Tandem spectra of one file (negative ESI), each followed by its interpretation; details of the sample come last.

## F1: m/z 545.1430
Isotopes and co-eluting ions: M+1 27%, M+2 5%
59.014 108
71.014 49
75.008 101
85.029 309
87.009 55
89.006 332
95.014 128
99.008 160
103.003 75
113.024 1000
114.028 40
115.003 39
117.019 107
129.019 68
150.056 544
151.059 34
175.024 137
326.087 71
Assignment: Fragments with one fitting formula: 129.019 C5H5O4-, 117.019 C4H5O4-, 113.024 C5H5O3-, 103.003 C3H3O4-, 99.008 C4H3O3-, 95.014 C5H3O2-, 87.009 C3H3O3-, 85.029 C4H5O2-, 75.008 C2H3O3-, 59.014 C2H3O2-. Formula candidates: C22H29N2O12S-, score 0.37. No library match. Retention 2.2 min. CE 35.

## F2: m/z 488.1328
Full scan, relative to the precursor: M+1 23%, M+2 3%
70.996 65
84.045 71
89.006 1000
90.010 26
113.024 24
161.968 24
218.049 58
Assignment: Fragments with one fitting formula: 84.045 C4H6NO-. Formula candidates: C19H26N3O10S-, score 0.44. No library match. Retention 2.2 min. CE 35.

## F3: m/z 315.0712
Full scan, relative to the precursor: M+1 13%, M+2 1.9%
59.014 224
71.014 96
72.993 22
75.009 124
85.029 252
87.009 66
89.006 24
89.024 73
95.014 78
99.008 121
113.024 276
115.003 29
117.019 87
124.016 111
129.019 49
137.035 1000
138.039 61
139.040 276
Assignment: Ion formula C13H15O9-; adduct and structure open. Retention 2.2 min. CE 35.

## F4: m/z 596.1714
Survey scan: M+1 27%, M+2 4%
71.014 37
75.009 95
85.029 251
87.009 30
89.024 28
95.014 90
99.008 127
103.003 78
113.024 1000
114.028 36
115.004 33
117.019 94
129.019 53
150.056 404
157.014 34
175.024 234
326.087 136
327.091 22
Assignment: Formula candidates: C25H30N3O14-, score 0.82. If right, neutral C25H31N3O14, [M-H]-. If C25H30N3O14-: assigned ions: 326.087 C14H16NO8-, 175.024 C6H7O6-, 150.056 C8H8NO2-, 129.019 C5H5O4-, 117.019 C4H5O4-, 113.024 C5H5O3-, 103.003 C3H3O4-, 99.008 C4H3O3-, 95.014 C5H3O2-, 85.029 C4H5O2-, 75.009 C2H3O3-. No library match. Retention 2.2 min. CE 35.

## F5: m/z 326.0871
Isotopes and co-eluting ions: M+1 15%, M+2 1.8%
59.014 612 C2H3O2-
71.014 145 C3H3O2-
75.009 215 C2H3O3-
85.029 676 C4H5O2-
86.033 245
87.009 117 C3H3O3-
89.024 123 C3H5O3-
95.013 173 C5H3O2-
96.017 120
99.008 316 C4H3O3-
100.012 94
103.004 84 C3H3O4-
113.024 874 C5H5O3-
114.027 409
115.004 83 C4H3O4-
117.019 177 C4H5O4-
150.056 794 C8H8NO2- (loss of C6H8O6)
151.059 1000
Assignment: Likely Acetaminophen glucuronide, CC(=O)Nc1ccc(OC2OC(C(=O)O)C(O)C(O)C2O)cc1 or a close isomer (C14H17NO8, [M-H]-). Class: Organooxygen compounds. Retention 2.2 min. CE 35.
Chance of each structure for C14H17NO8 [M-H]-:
Acetaminophen glucuronide, CC(=O)Nc1ccc(OC2OC(C(=O)O)C(O)C(O)C2O)cc1 (0.76)
none of these (0.24)

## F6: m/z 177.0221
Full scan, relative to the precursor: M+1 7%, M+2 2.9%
44.998 77 CHO2- (loss of C5H8O2S)
46.996 85 CH3S- (loss of C5H6O4)
47.968 36
56.014 41
56.998 139 C2HO2- (loss of C4H8O2S)
57.035 60 C3H5O- (loss of C3H4O3S)
59.014 60 C2H3O2- (loss of C4H6O2S)
71.014 48 C3H3O2- (loss of C3H6O2S)
72.993 153 C2HO3- (loss of C4H8OS)
74.001 89
75.009 632 C2H3O3- (loss of C4H6OS)
85.029 211 C4H5O2- (loss of C2H4O2S)
89.024 43 C3H5O3- (loss of C3H4OS)
99.009 74 C4H3O3- (loss of C2H6OS)
129.019 56 C5H5O4- (loss of CH4S)
134.061 1000
159.012 46 C6H7O3S- (loss of H2O)
177.022 493 C6H9O4S- precursor
Assignment: Likely formula C6H10O4S ([M-H]-, ion C6H9O4S-). Retention 2.2 min. CE 35.
Chance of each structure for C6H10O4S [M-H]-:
CSCCC(O)C(=O)C(=O)O (in silico) (0.07)
CSCC1OC(=O)C(O)C1O (in silico) (0.03)
none of these (0.90)

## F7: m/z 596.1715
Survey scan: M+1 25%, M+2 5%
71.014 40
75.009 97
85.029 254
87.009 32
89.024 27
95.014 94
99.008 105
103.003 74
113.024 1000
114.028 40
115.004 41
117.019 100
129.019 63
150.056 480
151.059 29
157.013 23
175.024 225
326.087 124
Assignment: Formula candidates: C25H30N3O14-, score 0.80. If right, neutral C25H31N3O14, [M-H]-. If C25H30N3O14-: assigned ions: 326.087 C14H16NO8-, 175.024 C6H7O6-, 150.056 C8H8NO2-, 129.019 C5H5O4-, 117.019 C4H5O4-, 115.004 C4H3O4-, 113.024 C5H5O3-, 103.003 C3H3O4-, 99.008 C4H3O3-, 95.014 C5H3O2-, 85.029 C4H5O2-, 75.009 C2H3O3-, 71.014 C3H3O2-. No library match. Retention 2.2 min. CE 35.

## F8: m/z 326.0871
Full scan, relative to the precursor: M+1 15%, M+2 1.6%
59.014 641 C2H3O2-
60.017 119
71.014 178 C3H3O2-
75.008 291 C2H3O3-
85.029 690 C4H5O2-
86.033 269
87.008 170 C3H3O3-
89.024 110 C3H5O3-
95.014 238 C5H3O2-
96.017 110
99.008 299 C4H3O3-
100.012 155
103.003 95 C3H3O4-
113.024 934 C5H5O3-
114.027 468
117.019 188 C4H5O4-
150.056 946 C8H8NO2- (loss of C6H8O6)
151.059 1000
Assignment: Likely Acetaminophen glucuronide, CC(=O)Nc1ccc(OC2OC(C(=O)O)C(O)C(O)C2O)cc1 or a close isomer (C14H17NO8, [M-H]-). Class: Organooxygen compounds. Retention 2.2 min. CE 35.
Chance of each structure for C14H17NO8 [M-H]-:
Acetaminophen glucuronide, CC(=O)Nc1ccc(OC2OC(C(=O)O)C(O)C(O)C2O)cc1 (0.75)
none of these (0.25)

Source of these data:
MS platform: Thermo Orbitrap Exploris 480
Preparation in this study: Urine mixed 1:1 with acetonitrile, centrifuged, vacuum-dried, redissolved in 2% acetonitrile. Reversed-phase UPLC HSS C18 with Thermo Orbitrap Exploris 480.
Run type: pooled QC
This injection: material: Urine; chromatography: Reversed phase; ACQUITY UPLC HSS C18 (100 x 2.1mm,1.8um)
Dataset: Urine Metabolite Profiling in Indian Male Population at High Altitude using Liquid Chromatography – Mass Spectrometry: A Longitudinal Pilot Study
